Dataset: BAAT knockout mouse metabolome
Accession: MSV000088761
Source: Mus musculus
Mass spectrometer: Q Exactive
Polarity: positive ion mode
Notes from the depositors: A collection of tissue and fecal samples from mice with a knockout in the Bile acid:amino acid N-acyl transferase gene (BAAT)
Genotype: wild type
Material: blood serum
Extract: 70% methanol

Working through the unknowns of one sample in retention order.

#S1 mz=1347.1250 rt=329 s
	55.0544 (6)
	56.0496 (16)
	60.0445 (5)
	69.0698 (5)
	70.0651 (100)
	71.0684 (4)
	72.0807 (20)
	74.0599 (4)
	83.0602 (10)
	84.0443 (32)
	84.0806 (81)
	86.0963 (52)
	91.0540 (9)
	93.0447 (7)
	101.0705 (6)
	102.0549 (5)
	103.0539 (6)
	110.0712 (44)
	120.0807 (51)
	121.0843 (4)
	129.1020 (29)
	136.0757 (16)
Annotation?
By mass alone: 120.0807 C8H10N+, 110.0712 C5H8N3+, 86.0963 C5H12N+, 84.0806 C5H10N+, 70.0651 C4H8N+. Possible markers: 120.0807 (phenylalanine immonium), 110.0712 (histidine immonium), 86.0963 (leucine or isoleucine immonium). Formula: undetermined. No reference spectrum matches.

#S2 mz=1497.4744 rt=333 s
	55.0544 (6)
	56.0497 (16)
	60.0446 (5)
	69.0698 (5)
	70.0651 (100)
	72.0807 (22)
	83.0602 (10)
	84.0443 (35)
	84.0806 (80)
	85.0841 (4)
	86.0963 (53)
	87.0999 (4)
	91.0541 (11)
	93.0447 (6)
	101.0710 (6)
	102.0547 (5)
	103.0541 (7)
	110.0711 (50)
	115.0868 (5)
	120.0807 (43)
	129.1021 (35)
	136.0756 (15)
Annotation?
By mass alone: 120.0807 C8H10N+, 110.0711 C5H8N3+, 86.0963 C5H12N+, 84.0806 C5H10N+, 70.0651 C4H8N+. Possible markers: 120.0807 (phenylalanine immonium), 110.0711 (histidine immonium), 86.0963 (leucine or isoleucine immonium). Formula: undetermined. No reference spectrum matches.

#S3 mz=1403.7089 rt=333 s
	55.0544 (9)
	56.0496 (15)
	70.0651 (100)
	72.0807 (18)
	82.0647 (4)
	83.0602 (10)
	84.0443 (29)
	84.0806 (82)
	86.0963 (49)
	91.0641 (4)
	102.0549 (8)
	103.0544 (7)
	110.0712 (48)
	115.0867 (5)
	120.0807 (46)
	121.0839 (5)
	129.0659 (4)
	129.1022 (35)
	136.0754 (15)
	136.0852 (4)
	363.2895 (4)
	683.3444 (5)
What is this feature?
By mass alone: 120.0807 C8H10N+, 110.0712 C5H8N3+, 86.0963 C5H12N+, 84.0806 C5H10N+, 70.0651 C4H8N+. Possible markers: 120.0807 (phenylalanine immonium), 110.0712 (histidine immonium), 86.0963 (leucine or isoleucine immonium). Formula: undetermined. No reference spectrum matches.

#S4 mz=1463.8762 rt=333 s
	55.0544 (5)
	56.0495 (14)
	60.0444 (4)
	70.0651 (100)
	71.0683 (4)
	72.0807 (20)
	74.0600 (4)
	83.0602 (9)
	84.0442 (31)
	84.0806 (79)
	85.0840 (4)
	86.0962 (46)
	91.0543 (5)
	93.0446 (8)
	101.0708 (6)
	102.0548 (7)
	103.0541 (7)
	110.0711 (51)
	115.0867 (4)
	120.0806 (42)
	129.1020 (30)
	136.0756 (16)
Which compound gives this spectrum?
By mass alone: 120.0806 C8H10N+, 110.0711 C5H8N3+, 86.0962 C5H12N+, 84.0806 C5H10N+, 70.0651 C4H8N+. Possible markers: 120.0806 (phenylalanine immonium), 110.0711 (histidine immonium), 86.0962 (leucine or isoleucine immonium). Formula: undetermined. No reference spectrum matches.

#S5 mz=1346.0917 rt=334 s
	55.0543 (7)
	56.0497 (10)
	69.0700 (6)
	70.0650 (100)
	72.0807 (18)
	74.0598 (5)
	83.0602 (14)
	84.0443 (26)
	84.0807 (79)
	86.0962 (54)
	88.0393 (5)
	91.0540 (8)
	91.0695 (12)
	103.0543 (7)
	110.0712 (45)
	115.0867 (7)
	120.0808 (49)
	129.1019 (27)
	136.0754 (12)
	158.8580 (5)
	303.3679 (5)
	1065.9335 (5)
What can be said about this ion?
By mass alone: 120.0808 C8H10N+, 110.0712 C5H8N3+, 86.0962 C5H12N+, 84.0807 C5H10N+, 70.0650 C4H8N+. Possible markers: 120.0808 (phenylalanine immonium), 110.0712 (histidine immonium), 86.0962 (leucine or isoleucine immonium). Formula: undetermined. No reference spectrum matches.

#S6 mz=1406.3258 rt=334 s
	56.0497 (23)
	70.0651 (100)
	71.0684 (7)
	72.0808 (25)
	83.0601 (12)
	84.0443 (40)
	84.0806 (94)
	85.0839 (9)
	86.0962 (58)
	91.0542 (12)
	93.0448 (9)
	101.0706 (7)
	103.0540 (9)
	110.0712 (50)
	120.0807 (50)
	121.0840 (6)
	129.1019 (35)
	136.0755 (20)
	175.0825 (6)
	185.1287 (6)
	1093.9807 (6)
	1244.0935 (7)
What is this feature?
By mass alone: 120.0807 C8H10N+, 110.0712 C5H8N3+, 86.0962 C5H12N+, 84.0806 C5H10N+, 70.0651 C4H8N+. Possible markers: 120.0807 (phenylalanine immonium), 110.0712 (histidine immonium), 86.0962 (leucine or isoleucine immonium). Formula: undetermined. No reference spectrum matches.

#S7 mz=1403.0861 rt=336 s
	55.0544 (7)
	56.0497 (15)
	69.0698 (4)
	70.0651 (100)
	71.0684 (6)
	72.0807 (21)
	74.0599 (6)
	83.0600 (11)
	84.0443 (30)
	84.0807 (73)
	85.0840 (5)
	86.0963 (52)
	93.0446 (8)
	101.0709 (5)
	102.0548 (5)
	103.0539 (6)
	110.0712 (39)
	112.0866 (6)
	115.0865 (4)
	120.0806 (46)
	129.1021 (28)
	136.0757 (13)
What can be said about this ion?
By mass alone: 120.0806 C8H10N+, 110.0712 C5H8N3+, 86.0963 C5H12N+, 84.0807 C5H10N+, 70.0651 C4H8N+. Possible markers: 120.0806 (phenylalanine immonium), 110.0712 (histidine immonium), 86.0963 (leucine or isoleucine immonium). Formula: undetermined. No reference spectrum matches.

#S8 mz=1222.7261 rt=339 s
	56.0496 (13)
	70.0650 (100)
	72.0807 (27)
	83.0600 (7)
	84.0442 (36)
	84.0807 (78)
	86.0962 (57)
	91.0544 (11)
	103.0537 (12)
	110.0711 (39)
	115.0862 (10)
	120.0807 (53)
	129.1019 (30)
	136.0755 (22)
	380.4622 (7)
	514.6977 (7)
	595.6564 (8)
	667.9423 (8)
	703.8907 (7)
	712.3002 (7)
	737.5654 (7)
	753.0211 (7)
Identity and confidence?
By mass alone: 120.0807 C8H10N+, 110.0711 C5H8N3+, 86.0962 C5H12N+, 84.0807 C5H10N+, 70.0650 C4H8N+. Possible markers: 120.0807 (phenylalanine immonium), 110.0711 (histidine immonium), 86.0962 (leucine or isoleucine immonium). Formula: undetermined. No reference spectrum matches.

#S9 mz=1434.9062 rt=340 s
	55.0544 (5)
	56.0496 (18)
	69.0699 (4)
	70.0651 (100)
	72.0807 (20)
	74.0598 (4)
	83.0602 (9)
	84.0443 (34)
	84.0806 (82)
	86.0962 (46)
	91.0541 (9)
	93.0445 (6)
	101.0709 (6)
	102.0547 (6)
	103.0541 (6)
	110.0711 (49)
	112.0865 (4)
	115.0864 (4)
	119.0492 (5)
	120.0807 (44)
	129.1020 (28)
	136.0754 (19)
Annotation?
By mass alone: 120.0807 C8H10N+, 110.0711 C5H8N3+, 86.0962 C5H12N+, 84.0806 C5H10N+, 70.0651 C4H8N+. Possible markers: 120.0807 (phenylalanine immonium), 110.0711 (histidine immonium), 86.0962 (leucine or isoleucine immonium). Formula: undetermined. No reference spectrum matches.

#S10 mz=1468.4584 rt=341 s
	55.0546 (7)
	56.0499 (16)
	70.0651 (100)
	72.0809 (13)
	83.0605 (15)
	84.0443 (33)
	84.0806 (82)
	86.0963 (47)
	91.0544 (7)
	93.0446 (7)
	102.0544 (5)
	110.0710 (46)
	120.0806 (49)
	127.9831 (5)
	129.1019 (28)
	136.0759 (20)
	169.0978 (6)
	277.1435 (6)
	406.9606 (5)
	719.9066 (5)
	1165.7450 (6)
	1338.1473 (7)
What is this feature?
By mass alone: 120.0806 C8H10N+, 110.0710 C5H8N3+, 86.0963 C5H12N+, 84.0806 C5H10N+, 70.0651 C4H8N+. Possible markers: 120.0806 (phenylalanine immonium), 110.0710 (histidine immonium), 86.0963 (leucine or isoleucine immonium). Formula: undetermined. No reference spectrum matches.

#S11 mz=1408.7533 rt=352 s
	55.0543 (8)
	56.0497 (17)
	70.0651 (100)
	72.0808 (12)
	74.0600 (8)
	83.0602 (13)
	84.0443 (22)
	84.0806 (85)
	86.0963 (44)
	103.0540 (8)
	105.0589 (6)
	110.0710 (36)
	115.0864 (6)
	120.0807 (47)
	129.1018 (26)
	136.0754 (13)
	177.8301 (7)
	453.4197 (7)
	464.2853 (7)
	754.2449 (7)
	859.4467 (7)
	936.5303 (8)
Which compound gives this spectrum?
By mass alone: 120.0807 C8H10N+, 110.0710 C5H8N3+, 86.0963 C5H12N+, 84.0806 C5H10N+, 70.0651 C4H8N+. Possible markers: 120.0807 (phenylalanine immonium), 110.0710 (histidine immonium), 86.0963 (leucine or isoleucine immonium). Formula: undetermined. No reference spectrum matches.

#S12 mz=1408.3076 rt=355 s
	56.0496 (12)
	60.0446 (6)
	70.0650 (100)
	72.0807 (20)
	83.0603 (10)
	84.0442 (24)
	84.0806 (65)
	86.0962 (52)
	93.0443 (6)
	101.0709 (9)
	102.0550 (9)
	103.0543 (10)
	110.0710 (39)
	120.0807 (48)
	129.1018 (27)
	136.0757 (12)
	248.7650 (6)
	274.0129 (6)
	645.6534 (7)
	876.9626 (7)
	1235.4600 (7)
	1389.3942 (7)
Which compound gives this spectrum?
By mass alone: 120.0807 C8H10N+, 110.0710 C5H8N3+, 86.0962 C5H12N+, 84.0806 C5H10N+, 70.0650 C4H8N+. Possible markers: 120.0807 (phenylalanine immonium), 110.0710 (histidine immonium), 86.0962 (leucine or isoleucine immonium). Formula: undetermined. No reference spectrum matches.

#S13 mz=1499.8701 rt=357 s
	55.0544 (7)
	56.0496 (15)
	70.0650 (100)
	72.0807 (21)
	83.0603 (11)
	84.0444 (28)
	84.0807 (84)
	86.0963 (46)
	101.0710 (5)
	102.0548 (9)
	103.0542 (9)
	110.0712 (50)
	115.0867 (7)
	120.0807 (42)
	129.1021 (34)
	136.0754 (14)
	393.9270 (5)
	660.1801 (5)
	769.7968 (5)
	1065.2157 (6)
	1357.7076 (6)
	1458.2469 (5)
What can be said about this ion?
By mass alone: 120.0807 C8H10N+, 110.0712 C5H8N3+, 86.0963 C5H12N+, 84.0807 C5H10N+, 70.0650 C4H8N+. Possible markers: 120.0807 (phenylalanine immonium), 110.0712 (histidine immonium), 86.0963 (leucine or isoleucine immonium). Formula: undetermined. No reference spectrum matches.

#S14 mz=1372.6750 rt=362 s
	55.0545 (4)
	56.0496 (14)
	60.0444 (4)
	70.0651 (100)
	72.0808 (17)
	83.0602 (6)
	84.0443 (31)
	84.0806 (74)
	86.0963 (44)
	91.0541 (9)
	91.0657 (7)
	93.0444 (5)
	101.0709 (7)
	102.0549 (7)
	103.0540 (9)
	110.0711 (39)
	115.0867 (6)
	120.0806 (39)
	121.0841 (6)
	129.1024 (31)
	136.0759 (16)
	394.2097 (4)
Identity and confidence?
By mass alone: 120.0806 C8H10N+, 110.0711 C5H8N3+, 86.0963 C5H12N+, 84.0806 C5H10N+, 70.0651 C4H8N+. Possible markers: 120.0806 (phenylalanine immonium), 110.0711 (histidine immonium), 86.0963 (leucine or isoleucine immonium). Formula: undetermined. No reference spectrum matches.

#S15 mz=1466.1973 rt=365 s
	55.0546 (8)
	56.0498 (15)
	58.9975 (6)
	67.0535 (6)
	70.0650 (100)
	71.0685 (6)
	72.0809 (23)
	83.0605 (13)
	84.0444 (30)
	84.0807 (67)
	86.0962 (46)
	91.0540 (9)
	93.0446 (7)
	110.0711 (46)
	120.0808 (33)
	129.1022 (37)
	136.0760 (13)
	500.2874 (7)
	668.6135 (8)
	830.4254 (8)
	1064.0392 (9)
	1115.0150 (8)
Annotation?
By mass alone: 129.1022 C6H13N2O+, 110.0711 C5H8N3+, 86.0962 C5H12N+, 84.0807 C5H10N+, 70.0650 C4H8N+. Possible markers: 110.0711 (histidine immonium), 86.0962 (leucine or isoleucine immonium), 84.0807 (lysine or pipecolate immonium). Formula: undetermined. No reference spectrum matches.
